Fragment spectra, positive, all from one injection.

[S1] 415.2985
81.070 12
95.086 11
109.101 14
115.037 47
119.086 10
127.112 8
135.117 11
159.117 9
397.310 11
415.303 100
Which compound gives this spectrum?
Fragments with one fitting formula: 159.117 C12H15+, 135.117 C10H15+, 127.112 C8H15O+, 119.086 C9H11+, 109.101 C8H13+, 95.086 C7H11+, 81.070 C6H9+. No confident formula. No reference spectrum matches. Eluted at 325 s.

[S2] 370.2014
71.086 48 C5H11+
81.070 92 C6H9+
89.060 35
95.086 100 C7H11+
109.101 65 C8H13+
135.117 49 C10H15+
149.096 48 C10H13O+
149.133 49 C11H17+
163.148 34 C12H19+
279.232 48
Annotation?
Best ion formula, uncertain: C22H28NO4+. This ion alone may not settle the call. Eluted at 326 s.

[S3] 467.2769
57.070 36 C4H9+
71.086 32 C5H11+
81.070 22 C6H9+
85.101 22 C6H13+
89.060 40 C4H9O2+
95.086 27 C7H11+
133.086 22 C6H13O3+
155.011 54 C3H8O5P+
313.274 100 C19H37O3+
327.289 69 C20H39O3+
Annotation?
Probably LPG 16:0, C22H45O9P, as [M+H-H2O]+. Eluted at 330 s.

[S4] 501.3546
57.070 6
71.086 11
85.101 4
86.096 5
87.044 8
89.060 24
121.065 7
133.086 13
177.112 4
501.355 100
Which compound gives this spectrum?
Fragments with one fitting formula: 133.086 C6H13O3+, 121.065 C8H9O+, 89.060 C4H9O2+, 87.044 C4H7O2+, 86.096 C5H12N+, 85.101 C6H13+, 71.086 C5H11+, 57.070 C4H9+. Formula candidates: C26H49N2O7+ 0.08. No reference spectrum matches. Eluted at 333 s.

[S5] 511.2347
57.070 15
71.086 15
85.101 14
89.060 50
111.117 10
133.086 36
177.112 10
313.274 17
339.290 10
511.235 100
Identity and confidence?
Fragments with one fitting formula: 133.086 C6H13O3+, 111.117 C8H15+, 89.060 C4H9O2+, 85.101 C6H13+, 71.086 C5H11+, 57.070 C4H9+. No confident formula. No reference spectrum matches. Eluted at 334 s.

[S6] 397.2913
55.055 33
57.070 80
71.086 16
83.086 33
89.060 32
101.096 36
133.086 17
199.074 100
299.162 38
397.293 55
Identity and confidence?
Fragments with one fitting formula: 133.086 C6H13O3+, 101.096 C6H13O+, 89.060 C4H9O2+, 83.086 C6H11+, 71.086 C5H11+, 57.070 C4H9+, 55.055 C4H7+. No confident formula. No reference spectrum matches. Eluted at 335 s.

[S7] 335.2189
69.070 4 C5H9+
71.086 4 C5H11+
81.070 3 C6H9+
89.060 4
91.888 6
95.085 5 C7H11+
97.101 5 C7H13+
111.117 6 C8H15+
151.097 5 C6H15O4+
335.219 100 precursor
Annotation?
Best ion formula, uncertain: C18H32NaO4+. This ion alone may not settle the call. Eluted at 336 s.

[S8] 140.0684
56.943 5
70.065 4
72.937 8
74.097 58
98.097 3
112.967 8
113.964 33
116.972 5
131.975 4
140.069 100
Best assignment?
Best ion formula, uncertain: C5H11NNaO2+. This spectrum alone may not be enough to confirm it. Eluted at 347 s.

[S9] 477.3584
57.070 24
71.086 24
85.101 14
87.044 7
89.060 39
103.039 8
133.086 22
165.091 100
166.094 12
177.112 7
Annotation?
Fragments with one fitting formula: 165.091 C10H13O2+, 133.086 C6H13O3+, 103.039 C4H7O3+, 89.060 C4H9O2+, 87.044 C4H7O2+, 85.101 C6H13+, 71.086 C5H11+, 57.070 C4H9+. No confident formula. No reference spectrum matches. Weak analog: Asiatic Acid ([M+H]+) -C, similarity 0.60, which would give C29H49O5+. Eluted at 355 s.

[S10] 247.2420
81.070 31 C6H9+
95.086 33 C7H11+
107.086 22 C8H11+
109.101 21 C8H13+
121.101 42 C9H13+
124.087 81
135.117 44 C10H15+
149.133 32 C11H17+ (C7H14 lost)
163.148 22 C12H19+ (C6H12 lost)
247.242 100 precursor
What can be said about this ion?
Composition C18H31+; not identified further. Eluted at 358 s.

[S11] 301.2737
57.070 71 C4H9+
69.070 50 C5H9+
71.086 62 C5H11+
81.070 51 C6H9+
83.086 47 C6H11+
95.086 47 C7H11+
149.133 88 C11H17+
165.091 100
205.123 92
247.242 42 C18H31+ (3 H2O lost)
Annotation?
Likely formula C18H36O3 ([M+H]+, ion C18H37O3+). Eluted at 359 s.

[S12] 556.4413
57.070 25 C4H9+
59.050 3
71.086 22 C5H11+
73.065 8 C4H9O+
85.101 17 C6H13+
87.044 8 C4H7O2+
89.060 100 C4H9O2+
117.091 5 C6H13O2+
133.086 51 C6H13O3+
177.112 13 C8H17O4+
What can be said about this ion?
[M+NH4]+ of C28H58O9; probably Octaethylene glycol monododecyl ether, CCCCCCCCCCCCOCCOCCOCCOCCOCCOCCOCCOCCO or a near isomer. Eluted at 360 s.
Candidates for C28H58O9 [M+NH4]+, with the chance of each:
  74% Octaethylene glycol monododecyl ether, CCCCCCCCCCCCOCCOCCOCCOCCOCCOCCOCCOCCO
  26% something else

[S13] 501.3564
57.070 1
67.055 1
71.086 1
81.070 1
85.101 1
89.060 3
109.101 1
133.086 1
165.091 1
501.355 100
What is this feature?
Fragments with one fitting formula: 133.086 C6H13O3+, 109.101 C8H13+, 89.060 C4H9O2+, 85.101 C6H13+, 81.070 C6H9+, 71.086 C5H11+, 67.055 C5H7+, 57.070 C4H9+. No confident formula. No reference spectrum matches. Eluted at 362 s.

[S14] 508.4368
57.070 24 C4H9+
71.086 23 C5H11+
85.101 11 C6H13+
89.060 60
99.044 7 C5H7O2+
105.070 15 C8H9+
133.086 31
165.091 100 C10H13O2+
166.094 10
205.123 10 C13H17O2+
What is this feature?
Best ion formula, uncertain: C31H58NO4+. Eluted at 365 s.

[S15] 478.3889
62.982 3
81.070 3
89.060 4
133.086 3
165.091 100 C10H13O2+
166.094 10
317.211 3
343.222 15
344.225 3
357.279 8
Best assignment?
[M+NH4]+ of C29H48O4; a weak lead is 13'-carboxy-alpha-tocopherol, Cc1c(C)c2c(c(C)c1O)CCC(C)(CCCC(C)CCCC(C)CCCC(C)C(=O)O)O2 or something close to it. Likely class: Prenol lipids. Eluted at 374 s.
Candidates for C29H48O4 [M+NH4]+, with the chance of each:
  52% 13'-carboxy-alpha-tocopherol, Cc1c(C)c2c(c(C)c1O)CCC(C)(CCCC(C)CCCC(C)CCCC(C)C(=O)O)O2
  4% Cc1c(O)cc2c(c1C)OC(C)(CCCC(C)C(CCC(C)CCCC(C)C)C(=O)O)CC2
  4% CCCC(Oc1c(C)c(C)c2c(c1C)CCC(C)(CCCC(C)CCCC(C)C)O2)C(=O)O
  40% something else

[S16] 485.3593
57.070 27 C4H9+
71.086 21 C5H11+
85.101 12 C6H13+
89.060 75
90.063 17
133.086 33
134.090 14
284.178 8
321.276 10 C19H38NaO2+
485.360 100 precursor
Which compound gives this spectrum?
Likely formula C29H50O4 ([M+Na]+, ion C29H50NaO4+). This ion alone may not settle the call. Eluted at 374 s.

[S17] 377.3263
57.070 30 C4H9+
71.086 26 C5H11+
85.101 17 C6H13+
89.060 100
90.063 4
107.070 6 C4H11O3+
133.086 40
151.097 8 C6H15O4+
177.112 5
195.123 31 C8H19O5+
Best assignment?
[M+H]+ of C21H44O5; a weak lead is 2-[2-[2-(2-tridecoxyethoxy)ethoxy]ethoxy]ethanol, CCCCCCCCCCCCCOCCOCCOCCOCCO or something close to it. Likely class: Organooxygen compounds. Eluted at 378 s.
Candidates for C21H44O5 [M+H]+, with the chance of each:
  58% 2-[2-[2-(2-tridecoxyethoxy)ethoxy]ethoxy]ethanol, CCCCCCCCCCCCCOCCOCCOCCOCCO
  42% something else

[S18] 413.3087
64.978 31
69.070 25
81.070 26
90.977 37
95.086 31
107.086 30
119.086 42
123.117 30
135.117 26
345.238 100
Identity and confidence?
Fragments with one fitting formula: 135.117 C10H15+, 123.117 C9H15+, 119.086 C9H11+, 107.086 C8H11+, 95.086 C7H11+, 81.070 C6H9+, 69.070 C5H9+. No confident formula. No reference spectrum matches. Eluted at 379 s.

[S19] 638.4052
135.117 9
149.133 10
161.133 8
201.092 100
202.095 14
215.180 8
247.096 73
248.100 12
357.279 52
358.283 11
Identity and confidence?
Fragments with one fitting formula: 161.133 C12H17+, 149.133 C11H17+, 135.117 C10H15+. No confident formula. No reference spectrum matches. Eluted at 379 s.

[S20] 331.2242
57.070 6 C4H9+
62.982 3
71.086 4 C5H11+
89.060 18
105.034 4 C7H5O+
137.060 5 C8H9O2+
149.060 68 C9H9O2+
150.063 4
151.097 8
331.224 100 precursor
What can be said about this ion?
A weak lead: FA 18:3;O methyl ester, C19H32O3, [M+Na]+. This ion alone may not settle the call. Eluted at 384 s.

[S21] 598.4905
57.034 7 C3H5O+
57.070 39 C4H9+
59.050 9 C3H7O+
69.070 9 C5H9+
71.086 47 C5H11+
85.101 35 C6H13+
87.044 10 C4H7O2+
89.060 100
133.086 63
177.112 26
Best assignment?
[M+NH4]+ of C31H64O9; a weak lead is CCCCCCCCCCCCCCCOCCOCCOCCOCCOCCOCCOCCOCCO or something close to it. Likely class: Organooxygen compounds. Eluted at 388 s.
Candidates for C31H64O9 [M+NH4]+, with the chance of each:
  63% CCCCCCCCCCCCCCCOCCOCCOCCOCCOCCOCCOCCOCCO
  37% something else

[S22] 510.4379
57.070 49 C4H9+
71.086 52 C5H11+
81.070 8 C6H9+
85.101 46 C6H13+
89.060 100
97.101 8 C7H13+
133.086 58
142.027 25
177.113 13
283.175 14 C12H27O7+
Identity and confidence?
[M+NH4]+ of C27H56O7; a weak lead is CCCCCCCCCCCCCCCOCCOCCOCCOCCOCCOCCO or something close to it. A better scan would help confirm this. Eluted at 389 s.
Candidates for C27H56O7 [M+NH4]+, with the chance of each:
  32% CCCCCCCCCCCCCCCOCCOCCOCCOCCOCCOCCO
  5% CCCCCCCCCCCCOCCOCCOCCOCCOCCOCCOC(C)C
  63% something else

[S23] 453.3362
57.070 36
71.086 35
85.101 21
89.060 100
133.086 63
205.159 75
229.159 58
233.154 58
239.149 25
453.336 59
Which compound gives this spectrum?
Fragments with one fitting formula: 133.086 C6H13O3+, 89.060 C4H9O2+, 85.101 C6H13+, 71.086 C5H11+, 57.070 C4H9+. No confident formula. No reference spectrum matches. Eluted at 391 s.

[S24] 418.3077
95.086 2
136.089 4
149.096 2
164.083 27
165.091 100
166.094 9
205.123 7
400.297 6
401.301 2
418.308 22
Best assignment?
Fragments with one fitting formula: 165.091 C10H13O2+. Formula candidates: C22H45NO4P+ 0.54; C24H40N3O3+ 0.31. The first would be C22H44NO4P as [M+H]+. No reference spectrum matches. Eluted at 392 s.

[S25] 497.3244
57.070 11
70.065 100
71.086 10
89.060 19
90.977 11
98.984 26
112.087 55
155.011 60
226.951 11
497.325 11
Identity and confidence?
Fragments with one fitting formula: 112.087 C5H10N3+, 89.060 C4H9O2+, 71.086 C5H11+, 70.065 C4H8N+, 57.070 C4H9+. No confident formula. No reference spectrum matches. Eluted at 393 s.

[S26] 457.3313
81.070 21 C6H9+
95.086 18 C7H11+
109.101 13 C8H13+
121.101 11 C9H13+
123.117 11 C9H15+
149.096 19 C10H13O+
165.091 100 C10H13O2+
166.094 13
203.107 9 C13H15O2+
205.123 25 C13H17O2+
Identity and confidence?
[M+H]+ of C29H44O4; a weak lead is CC(=CCCC(C)=CCCC1(C)CCc2c(C)c(O)c(C)c(C)c2O1)CCC=C(CO)CO or something close to it. Likely class: Prenol lipids. Eluted at 393 s.
Candidates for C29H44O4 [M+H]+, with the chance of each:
  15% CC(=CCCC(C)=CCCC1(C)CCc2c(C)c(O)c(C)c(C)c2O1)CCC=C(CO)CO
  5% CC(=CCCC1(C)CCc2c(C)c(O)c(C)c(C)c2O1)CCC=C(C)CCCC(C)C(=O)O (in silico)
  80% something else

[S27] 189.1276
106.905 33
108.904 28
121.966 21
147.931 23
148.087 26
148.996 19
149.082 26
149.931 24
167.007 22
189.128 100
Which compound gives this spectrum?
Best ion formula, uncertain: C13H17O+. A better scan would help confirm this. Some main peaks are unassigned, so the spectrum may be mixed. Eluted at 396 s.

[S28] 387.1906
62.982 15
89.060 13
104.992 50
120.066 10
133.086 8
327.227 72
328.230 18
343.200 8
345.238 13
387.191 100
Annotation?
Mass differences fit CO2 to 343.200. Fragments with one fitting formula: 133.086 C6H13O3+, 120.066 C4H10NO3+, 89.060 C4H9O2+. No confident formula. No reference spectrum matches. Eluted at 400 s.

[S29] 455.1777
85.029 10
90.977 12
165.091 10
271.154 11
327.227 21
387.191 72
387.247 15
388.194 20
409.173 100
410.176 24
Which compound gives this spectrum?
Mass differences fit CH2O2 to 409.173. Fragments with one fitting formula: 165.091 C10H13O2+, 85.029 C4H5O2+. No confident formula. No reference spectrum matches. Eluted at 400 s.

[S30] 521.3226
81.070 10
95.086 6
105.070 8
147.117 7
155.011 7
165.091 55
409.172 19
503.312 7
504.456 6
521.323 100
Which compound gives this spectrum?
Mass differences fit H2O to 503.312. Fragments with one fitting formula: 165.091 C10H13O2+, 147.117 C11H15+, 105.070 C8H9+, 95.086 C7H11+, 81.070 C6H9+. No confident formula. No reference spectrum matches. Eluted at 401 s.

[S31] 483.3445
57.070 9 C4H9+
62.982 8
71.086 8 C5H11+
85.101 8 C6H13+
89.060 34
95.085 8 C7H11+
133.086 18
321.277 30 C19H38NaO2+
345.238 10
483.344 100 precursor
Which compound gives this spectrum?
Best ion formula, uncertain: C29H48NaO4+. This ion alone may not settle the call. Eluted at 402 s.

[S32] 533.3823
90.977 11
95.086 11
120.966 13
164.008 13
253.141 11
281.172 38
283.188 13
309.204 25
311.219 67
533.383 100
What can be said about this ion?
Fragments with one fitting formula: 95.086 C7H11+. No confident formula. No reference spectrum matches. Eluted at 402 s.

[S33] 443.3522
69.070 10 C5H9+
81.070 17 C6H9+
95.086 18 C7H11+
109.101 19 C8H13+
121.101 11 C9H13+
123.117 10 C9H15+
135.117 10 C10H15+
149.096 51 C10H13O+
165.091 100 C10H13O2+
427.321 11 C28H43O3+ (CH4 lost)
Annotation?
Composition C29H47O3+; not identified further. A better scan would help confirm this. Eluted at 403 s.

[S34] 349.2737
81.070 7 C6H9+
85.101 6 C6H13+
89.060 16
95.086 8 C7H11+
121.101 7 C9H13+
123.081 24 C8H11O+
151.097 18
179.143 29 C12H19O+
293.211 20 C18H29O3+ (C4H8 lost)
349.273 100 precursor
What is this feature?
Likely formula C22H36O3 ([M+H]+, ion C22H37O3+). Eluted at 404 s.
Candidates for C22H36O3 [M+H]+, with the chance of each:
  21% 12,15-Epoxy-13,14-dimethyleicosa-10,12,14-trienoic acid, CCCCCc1oc(C=CCCCCCCCCC(=O)O)c(C)c1C
  79% something else

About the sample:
Organism or sample type: Homo sapiens
MS platform: Q Exactive
Study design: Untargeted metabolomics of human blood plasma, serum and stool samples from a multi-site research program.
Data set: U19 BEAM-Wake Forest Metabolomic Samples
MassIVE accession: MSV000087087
